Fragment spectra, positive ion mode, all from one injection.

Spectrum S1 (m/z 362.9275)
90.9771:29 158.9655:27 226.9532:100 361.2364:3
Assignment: Likely inorganic or metal-containing ion. Confidence 0.80. RT = 875 s

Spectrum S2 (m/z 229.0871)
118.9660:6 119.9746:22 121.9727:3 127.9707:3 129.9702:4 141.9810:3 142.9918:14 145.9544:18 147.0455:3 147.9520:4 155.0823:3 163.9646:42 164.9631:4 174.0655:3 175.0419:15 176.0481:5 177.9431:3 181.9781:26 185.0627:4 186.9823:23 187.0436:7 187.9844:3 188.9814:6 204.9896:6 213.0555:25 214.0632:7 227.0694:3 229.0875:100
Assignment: C14H13O3+; most likely C14H12O3 as [M+H]+. No structure assigned. Some main peaks are unassigned, so the spectrum may be mixed. RT = 879 s

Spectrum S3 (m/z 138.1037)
82.0665:2[C5H8N+ (C2H4N2 lost)] 96.0827:3[C6H10N+ (CH2N2 lost)] 116.0266:2 122.0715:2[C6H8N3+ (CH4 lost)] 122.0865:2 126.1528:3 138.1035:100[C7H12N3+ precursor]
Assignment: C7H12N3+; most likely C7H11N3 as [M+H]+. No structure assigned. This scan alone may not settle the call. Confidence 0.76. RT = 876 s.
Chance of each structure for C7H11N3 [M+H]+: 1,4,6-trimethylpyrimidin-2-imine, Cc1cc(C)n(C)c(=N)n1, p=0.11; 4-propan-2-ylpyrimidin-2-amine, CC(C)c1ccnc(N)n1, p=0.04; 3-ethylpyrrole-1-carboximidamide, CCc1ccn(C(=N)N)c1, p=0.03; not listed, p=0.82

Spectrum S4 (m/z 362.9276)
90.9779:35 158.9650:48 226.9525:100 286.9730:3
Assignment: Likely inorganic or metal-containing ion. Confidence 0.80. RT = 876 s

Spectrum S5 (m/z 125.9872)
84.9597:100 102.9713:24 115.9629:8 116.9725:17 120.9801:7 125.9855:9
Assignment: Likely inorganic or metal-containing ion. Confidence 0.80. RT = 881 s

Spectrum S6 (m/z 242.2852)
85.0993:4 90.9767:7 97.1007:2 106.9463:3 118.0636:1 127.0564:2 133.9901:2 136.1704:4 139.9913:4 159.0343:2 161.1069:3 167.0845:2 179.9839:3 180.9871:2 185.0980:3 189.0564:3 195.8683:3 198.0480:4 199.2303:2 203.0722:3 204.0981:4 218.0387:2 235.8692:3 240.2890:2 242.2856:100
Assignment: Tentative composition C16H36N+. This scan alone may not settle the call. RT = 877 s

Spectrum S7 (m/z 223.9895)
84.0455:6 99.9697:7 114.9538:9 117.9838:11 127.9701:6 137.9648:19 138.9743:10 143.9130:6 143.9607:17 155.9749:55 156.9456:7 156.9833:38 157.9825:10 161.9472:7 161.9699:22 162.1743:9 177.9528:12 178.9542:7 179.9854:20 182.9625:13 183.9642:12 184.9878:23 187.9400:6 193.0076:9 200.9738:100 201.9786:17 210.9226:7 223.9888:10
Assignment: Likely inorganic or metal-containing ion. Confidence 0.80. RT = 878 s

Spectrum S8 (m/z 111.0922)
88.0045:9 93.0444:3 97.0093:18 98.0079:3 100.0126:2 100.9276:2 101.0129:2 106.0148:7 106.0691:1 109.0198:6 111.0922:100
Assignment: Tentative composition C6H11N2+. This scan alone may not settle the call. RT = 877 s

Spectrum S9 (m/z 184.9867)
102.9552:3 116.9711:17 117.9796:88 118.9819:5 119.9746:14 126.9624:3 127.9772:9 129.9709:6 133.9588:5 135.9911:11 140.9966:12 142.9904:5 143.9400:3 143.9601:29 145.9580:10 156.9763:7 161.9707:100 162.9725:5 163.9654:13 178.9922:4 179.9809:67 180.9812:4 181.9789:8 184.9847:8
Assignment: Likely inorganic or metal-containing ion. Confidence 0.80. RT = 878 s

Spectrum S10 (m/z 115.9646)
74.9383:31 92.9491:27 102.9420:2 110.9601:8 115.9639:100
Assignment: Likely inorganic or metal-containing ion. Confidence 0.80. RT = 878 s

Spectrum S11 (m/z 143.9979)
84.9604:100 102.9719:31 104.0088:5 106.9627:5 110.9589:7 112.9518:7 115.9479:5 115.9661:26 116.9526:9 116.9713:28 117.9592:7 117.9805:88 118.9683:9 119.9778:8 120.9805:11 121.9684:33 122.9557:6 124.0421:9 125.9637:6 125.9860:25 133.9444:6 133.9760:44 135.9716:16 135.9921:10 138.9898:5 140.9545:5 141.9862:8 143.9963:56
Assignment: Likely inorganic or metal-containing ion. Confidence 0.80. RT = 881 s

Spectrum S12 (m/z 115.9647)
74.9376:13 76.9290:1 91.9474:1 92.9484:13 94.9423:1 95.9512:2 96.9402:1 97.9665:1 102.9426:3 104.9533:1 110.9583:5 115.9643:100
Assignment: Likely inorganic or metal-containing ion. Confidence 0.80. RT = 880 s

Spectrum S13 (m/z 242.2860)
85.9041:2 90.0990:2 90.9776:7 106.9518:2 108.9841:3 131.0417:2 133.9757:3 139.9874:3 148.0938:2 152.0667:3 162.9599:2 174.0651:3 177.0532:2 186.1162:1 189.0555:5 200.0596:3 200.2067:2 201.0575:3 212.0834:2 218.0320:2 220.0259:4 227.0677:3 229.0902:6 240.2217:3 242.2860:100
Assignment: Tentative composition C16H36N+. This scan alone may not settle the call. RT = 878 s

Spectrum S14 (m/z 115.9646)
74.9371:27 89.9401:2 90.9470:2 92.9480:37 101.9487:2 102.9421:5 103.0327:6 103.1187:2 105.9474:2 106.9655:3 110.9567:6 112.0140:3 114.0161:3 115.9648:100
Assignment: Likely inorganic or metal-containing ion. Confidence 0.80. RT = 882 s

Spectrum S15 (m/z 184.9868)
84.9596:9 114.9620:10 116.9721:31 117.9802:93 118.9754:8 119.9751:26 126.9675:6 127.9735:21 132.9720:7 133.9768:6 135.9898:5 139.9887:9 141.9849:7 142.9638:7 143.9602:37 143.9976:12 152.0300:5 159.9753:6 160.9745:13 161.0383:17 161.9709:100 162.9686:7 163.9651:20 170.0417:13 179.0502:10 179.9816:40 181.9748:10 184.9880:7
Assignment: Likely inorganic or metal-containing ion. Confidence 0.80. RT = 881 s

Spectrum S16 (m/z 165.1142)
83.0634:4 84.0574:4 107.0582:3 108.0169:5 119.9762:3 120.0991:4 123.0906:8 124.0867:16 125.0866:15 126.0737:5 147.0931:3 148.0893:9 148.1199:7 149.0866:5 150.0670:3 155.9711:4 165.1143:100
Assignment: The ion is C8H13N4+. This scan alone may not settle the call. RT = 877 s

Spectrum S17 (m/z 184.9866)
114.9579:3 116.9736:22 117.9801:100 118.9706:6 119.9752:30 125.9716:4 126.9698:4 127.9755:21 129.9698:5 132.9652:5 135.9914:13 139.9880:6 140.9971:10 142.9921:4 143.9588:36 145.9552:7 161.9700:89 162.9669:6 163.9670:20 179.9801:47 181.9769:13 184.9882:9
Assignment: Likely inorganic or metal-containing ion. Confidence 0.80. RT = 879 s

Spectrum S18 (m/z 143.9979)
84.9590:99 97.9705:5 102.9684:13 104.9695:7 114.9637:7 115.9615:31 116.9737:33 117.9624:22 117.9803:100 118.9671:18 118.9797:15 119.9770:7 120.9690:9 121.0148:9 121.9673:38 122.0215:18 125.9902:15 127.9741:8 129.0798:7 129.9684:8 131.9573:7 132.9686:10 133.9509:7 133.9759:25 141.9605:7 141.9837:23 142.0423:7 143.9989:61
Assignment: Likely inorganic or metal-containing ion. Confidence 0.80. RT = 882 s

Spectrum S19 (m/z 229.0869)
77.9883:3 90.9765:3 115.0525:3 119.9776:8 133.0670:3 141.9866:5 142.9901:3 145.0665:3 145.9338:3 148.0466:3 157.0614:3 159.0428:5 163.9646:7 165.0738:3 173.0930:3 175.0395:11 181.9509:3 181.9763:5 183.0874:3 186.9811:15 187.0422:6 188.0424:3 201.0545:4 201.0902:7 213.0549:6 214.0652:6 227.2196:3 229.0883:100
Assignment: Tentative composition C14H13O3+. RT = 878 s

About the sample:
Sample origin: Citrus sinensis
MS platform: maXis 4G
Preparation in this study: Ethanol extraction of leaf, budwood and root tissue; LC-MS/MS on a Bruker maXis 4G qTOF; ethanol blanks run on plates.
Sample: disease rating: 1.5; genotype: rootstock Sour Orange; health: Survivor; strain: Parson Brown scion; setting: orchard grove; extract: ethanol; material: Roots
Data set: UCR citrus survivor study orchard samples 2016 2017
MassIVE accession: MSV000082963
